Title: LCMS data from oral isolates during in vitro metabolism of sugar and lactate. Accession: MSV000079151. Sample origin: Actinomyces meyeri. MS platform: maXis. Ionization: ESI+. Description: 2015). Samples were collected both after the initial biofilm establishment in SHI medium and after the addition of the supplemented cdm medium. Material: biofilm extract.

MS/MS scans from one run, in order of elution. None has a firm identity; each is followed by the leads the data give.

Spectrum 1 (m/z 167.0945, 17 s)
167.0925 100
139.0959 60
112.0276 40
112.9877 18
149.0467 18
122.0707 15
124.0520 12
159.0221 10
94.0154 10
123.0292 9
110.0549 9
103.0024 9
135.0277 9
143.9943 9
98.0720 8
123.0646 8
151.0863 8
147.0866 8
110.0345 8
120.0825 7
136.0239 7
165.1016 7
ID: Neutral losses: HF to 147.0866, CH3NO to 122.0707. No formula scored well. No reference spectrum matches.

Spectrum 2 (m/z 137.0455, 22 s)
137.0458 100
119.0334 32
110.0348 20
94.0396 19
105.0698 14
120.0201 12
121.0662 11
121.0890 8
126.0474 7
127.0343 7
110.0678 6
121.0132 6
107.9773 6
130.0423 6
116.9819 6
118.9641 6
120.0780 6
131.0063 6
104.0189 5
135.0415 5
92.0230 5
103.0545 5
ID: Likely formula C5H4N4O ([M+H]+, ion C5H5N4O+).

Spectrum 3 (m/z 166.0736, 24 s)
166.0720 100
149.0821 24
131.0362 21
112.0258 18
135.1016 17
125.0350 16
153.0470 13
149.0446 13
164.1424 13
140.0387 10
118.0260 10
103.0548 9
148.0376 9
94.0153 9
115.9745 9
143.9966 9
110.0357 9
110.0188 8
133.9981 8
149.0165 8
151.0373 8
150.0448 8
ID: Neutral losses: H2O + NH3 to 131.0362. No formula scored well. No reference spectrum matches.

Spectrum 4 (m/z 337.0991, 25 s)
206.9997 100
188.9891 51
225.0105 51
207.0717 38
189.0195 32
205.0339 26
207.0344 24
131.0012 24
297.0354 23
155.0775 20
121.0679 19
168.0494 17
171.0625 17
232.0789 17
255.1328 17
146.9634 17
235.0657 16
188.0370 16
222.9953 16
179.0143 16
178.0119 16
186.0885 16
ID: Formula candidates: C14H17N4O4S+ 0.15. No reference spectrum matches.

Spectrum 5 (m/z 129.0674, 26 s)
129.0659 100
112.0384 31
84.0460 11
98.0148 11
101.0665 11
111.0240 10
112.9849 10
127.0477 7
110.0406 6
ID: Best ion formula, uncertain: C5H9N2O2+.

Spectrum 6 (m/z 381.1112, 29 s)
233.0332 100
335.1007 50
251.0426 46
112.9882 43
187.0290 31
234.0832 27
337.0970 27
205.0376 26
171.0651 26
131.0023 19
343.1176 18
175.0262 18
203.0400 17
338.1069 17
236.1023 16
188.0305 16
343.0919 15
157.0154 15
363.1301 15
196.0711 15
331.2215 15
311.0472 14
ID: Neutral losses: CH2O2 to 335.1007. No formula scored well. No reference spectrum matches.

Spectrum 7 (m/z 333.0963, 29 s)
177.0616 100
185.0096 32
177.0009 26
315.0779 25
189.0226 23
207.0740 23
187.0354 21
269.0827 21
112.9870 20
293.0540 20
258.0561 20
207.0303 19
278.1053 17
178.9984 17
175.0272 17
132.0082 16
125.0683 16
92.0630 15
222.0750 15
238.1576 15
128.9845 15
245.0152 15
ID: Neutral losses: C6H10O4 to 187.0354. No formula scored well. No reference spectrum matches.

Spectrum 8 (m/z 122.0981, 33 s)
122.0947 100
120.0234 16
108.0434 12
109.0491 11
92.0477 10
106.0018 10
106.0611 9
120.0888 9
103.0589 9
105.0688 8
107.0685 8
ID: Best ion formula, uncertain: C8H12N+. A better scan would help confirm this.

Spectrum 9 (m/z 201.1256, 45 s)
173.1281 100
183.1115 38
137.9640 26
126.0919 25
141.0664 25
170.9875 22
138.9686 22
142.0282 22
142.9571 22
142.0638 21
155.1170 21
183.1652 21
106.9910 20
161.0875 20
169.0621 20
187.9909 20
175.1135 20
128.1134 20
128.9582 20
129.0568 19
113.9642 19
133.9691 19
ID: Best ion formula, uncertain: C9H17N2O3+. A better scan would help confirm this.

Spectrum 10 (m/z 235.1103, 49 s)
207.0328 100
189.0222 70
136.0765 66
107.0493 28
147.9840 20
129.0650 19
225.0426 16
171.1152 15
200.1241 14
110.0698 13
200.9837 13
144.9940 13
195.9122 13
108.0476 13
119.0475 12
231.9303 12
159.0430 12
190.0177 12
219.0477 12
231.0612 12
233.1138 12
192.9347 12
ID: Best ion formula, uncertain: C12H15N2O3+. A better scan would help confirm this. Some main peaks are unassigned, so the spectrum may be mixed.

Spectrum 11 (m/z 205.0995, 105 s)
120.0802 100 C8H10N+ (C3H3NO2 lost)
205.0959 64 precursor
132.0798 45 C9H10N+ (C2H3NO2 lost)
103.0535 35 C8H7+
177.1030 19 C10H13N2O+ (CO lost)
121.0827 18
160.0747 18 C10H10NO+ (CH3NO lost)
104.0564 16
178.1031 14
114.0434 12
130.0628 10
171.9963 9
174.0801 9
133.0644 8 C9H9O+ (C2H4N2O lost)
111.9654 8
142.9929 8
151.0165 8
189.0273 8
122.0905 7
117.0593 7
133.0827 7
176.9222 7
ID: Likely formula C11H12N2O2 ([M+H]+, ion C11H13N2O2+). Confidence 0.81.

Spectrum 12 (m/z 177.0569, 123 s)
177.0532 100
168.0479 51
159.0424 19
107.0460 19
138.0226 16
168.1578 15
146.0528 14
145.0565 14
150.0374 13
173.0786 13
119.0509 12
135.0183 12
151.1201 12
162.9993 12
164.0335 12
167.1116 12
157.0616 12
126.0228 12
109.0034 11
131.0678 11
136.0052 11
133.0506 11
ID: Best ion formula, uncertain: C10H9O3+. A better scan would help confirm this. Some main peaks are unassigned, so the spectrum may be mixed.

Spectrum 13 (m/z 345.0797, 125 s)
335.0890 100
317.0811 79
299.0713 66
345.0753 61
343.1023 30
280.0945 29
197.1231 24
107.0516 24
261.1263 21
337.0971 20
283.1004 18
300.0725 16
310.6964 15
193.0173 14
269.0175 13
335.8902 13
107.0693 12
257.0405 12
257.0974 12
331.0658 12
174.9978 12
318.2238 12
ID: Best ion formula, uncertain: C21H13O5+. This ion alone may not settle the call. Some main peaks are unassigned, so the spectrum may be mixed.

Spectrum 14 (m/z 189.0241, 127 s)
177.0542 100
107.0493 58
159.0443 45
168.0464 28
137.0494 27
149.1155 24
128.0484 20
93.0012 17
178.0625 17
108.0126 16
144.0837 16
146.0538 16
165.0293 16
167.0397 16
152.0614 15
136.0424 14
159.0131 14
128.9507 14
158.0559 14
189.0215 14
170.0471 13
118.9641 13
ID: Neutral losses: CH2O to 159.0131. No formula scored well. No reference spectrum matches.

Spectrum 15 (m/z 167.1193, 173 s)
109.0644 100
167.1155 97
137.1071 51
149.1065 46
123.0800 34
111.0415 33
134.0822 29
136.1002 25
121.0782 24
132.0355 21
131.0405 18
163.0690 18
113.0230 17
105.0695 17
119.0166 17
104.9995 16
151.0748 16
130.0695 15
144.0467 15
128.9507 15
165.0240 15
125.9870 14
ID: Best ion formula, uncertain: C9H15N2O+.

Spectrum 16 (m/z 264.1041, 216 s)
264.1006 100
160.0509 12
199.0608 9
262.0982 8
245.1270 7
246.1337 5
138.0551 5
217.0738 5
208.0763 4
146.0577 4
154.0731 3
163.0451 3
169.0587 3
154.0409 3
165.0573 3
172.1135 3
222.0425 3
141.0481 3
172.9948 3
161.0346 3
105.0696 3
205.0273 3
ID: Neutral losses: C3H9N to 205.0273. No formula scored well. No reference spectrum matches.

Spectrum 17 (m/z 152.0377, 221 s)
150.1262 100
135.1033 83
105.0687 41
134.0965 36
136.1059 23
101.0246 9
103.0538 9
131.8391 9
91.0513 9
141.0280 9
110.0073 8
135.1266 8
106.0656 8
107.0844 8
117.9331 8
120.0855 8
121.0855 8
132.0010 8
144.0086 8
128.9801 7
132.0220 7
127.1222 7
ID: No formula scored well. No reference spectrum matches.

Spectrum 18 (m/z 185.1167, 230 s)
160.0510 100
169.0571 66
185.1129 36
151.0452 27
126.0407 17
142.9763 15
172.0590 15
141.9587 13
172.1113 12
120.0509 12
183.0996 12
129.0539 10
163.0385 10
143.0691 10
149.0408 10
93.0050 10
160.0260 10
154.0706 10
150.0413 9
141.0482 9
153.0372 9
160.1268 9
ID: Neutral losses: C3H6 to 143.0691, C4H8 to 129.0539, C3H9N to 126.0407. No formula scored well. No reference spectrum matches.

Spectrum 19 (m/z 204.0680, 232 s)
148.0748 100 C9H10NO+ (C2O2 lost)
130.0645 93 C9H8N+ (C2H2O3 lost)
158.0592 67 C10H8NO+ (CH2O2 lost)
176.0717 27 C10H10NO2+ (CO lost)
120.0813 18 C8H10N+ (C3O3 lost)
159.0632 16
186.0588 14
120.0461 13
103.0545 12 C8H7+
131.0709 10
138.0601 7
149.0780 7
183.1035 7
169.0235 7
121.0833 7
128.0663 7
202.0207 6
115.9553 6
119.0661 6
123.9647 6
148.1044 6
160.9855 6
ID: Likely formula C11H9NO3 ([M+H]+, ion C11H10NO3+). Confidence 0.75.
Ranked candidates for C11H9NO3 [M+H]+: 0.17 Indole-3-pyrubate, O=C(O)C(=O)Cc1c[nH]c2ccccc12 | 0.83 something else

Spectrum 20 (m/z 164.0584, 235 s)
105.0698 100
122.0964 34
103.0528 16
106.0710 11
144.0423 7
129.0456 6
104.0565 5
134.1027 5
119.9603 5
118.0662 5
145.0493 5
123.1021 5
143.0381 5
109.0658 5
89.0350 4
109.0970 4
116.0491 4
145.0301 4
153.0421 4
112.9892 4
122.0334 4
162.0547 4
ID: Best ion formula, uncertain: C6H6N5O+. May be an in-source fragment. Some main peaks are unassigned, so the spectrum may be mixed.

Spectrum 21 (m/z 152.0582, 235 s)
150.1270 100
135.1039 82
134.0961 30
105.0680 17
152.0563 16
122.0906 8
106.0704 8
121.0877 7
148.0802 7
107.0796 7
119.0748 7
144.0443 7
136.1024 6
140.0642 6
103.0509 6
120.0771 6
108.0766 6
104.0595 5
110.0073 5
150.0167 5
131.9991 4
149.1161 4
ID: The ion is C5H6N5O+. A better scan would help confirm this. Some main peaks are unassigned, so the spectrum may be mixed.

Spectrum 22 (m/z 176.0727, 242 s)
130.0647 100 C9H8N+ (CH2O2 lost)
148.0761 76 C9H10NO+ (CO lost)
149.0763 20
106.0637 18 C7H8N+ (C3H2O2 lost)
116.0324 16
120.0781 14
103.0539 12 C8H7+ (C2H3NO2 lost)
112.9935 11
142.9763 11
153.0674 11
137.0168 11
141.9620 11
156.0631 11
134.0604 10 C8H8NO+ (C2H2O lost)
127.0753 10
142.9954 10
168.9666 9
130.9941 9
152.9561 9
158.1185 9
132.9611 9
131.0679 8
ID: Likely formula C10H9NO2 ([M+H]+, ion C10H10NO2+). Confidence 0.87.
